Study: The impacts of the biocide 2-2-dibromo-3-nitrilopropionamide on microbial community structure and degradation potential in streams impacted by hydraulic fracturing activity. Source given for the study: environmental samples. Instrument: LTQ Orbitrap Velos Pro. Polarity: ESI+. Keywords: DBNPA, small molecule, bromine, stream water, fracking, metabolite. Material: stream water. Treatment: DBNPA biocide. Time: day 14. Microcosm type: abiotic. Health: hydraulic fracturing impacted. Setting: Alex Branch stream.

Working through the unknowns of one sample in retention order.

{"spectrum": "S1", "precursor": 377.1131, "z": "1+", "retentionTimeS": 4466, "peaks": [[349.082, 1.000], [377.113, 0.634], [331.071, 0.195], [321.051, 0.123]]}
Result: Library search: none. No confident formula.

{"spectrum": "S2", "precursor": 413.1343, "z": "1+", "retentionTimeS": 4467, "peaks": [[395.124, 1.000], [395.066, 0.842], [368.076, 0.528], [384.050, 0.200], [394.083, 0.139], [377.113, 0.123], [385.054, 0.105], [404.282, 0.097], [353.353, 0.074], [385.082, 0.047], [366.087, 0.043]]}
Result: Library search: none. No confident formula.

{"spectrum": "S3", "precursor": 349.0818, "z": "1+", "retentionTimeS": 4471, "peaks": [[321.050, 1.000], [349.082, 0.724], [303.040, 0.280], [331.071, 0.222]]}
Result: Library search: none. No confident formula.

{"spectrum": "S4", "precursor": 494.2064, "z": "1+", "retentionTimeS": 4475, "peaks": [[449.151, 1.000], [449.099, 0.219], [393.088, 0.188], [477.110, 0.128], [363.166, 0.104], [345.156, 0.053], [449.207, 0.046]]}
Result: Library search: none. No confident formula.

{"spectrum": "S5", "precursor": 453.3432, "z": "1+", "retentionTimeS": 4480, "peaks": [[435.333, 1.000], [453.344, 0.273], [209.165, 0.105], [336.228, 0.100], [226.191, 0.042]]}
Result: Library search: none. No confident formula.

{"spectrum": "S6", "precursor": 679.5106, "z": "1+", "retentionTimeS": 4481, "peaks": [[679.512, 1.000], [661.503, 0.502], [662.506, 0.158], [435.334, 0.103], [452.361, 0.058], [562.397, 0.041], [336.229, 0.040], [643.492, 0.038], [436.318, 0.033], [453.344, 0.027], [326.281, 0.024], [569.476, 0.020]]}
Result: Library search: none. No confident formula.

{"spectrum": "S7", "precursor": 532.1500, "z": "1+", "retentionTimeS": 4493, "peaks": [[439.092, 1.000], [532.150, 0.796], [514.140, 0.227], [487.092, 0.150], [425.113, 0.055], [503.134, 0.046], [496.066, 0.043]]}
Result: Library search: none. No confident formula.

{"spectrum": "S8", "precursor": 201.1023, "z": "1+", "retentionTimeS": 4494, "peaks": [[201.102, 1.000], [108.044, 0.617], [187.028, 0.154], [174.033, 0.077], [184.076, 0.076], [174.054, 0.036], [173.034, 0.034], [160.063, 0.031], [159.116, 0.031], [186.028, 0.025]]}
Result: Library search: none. No confident formula.
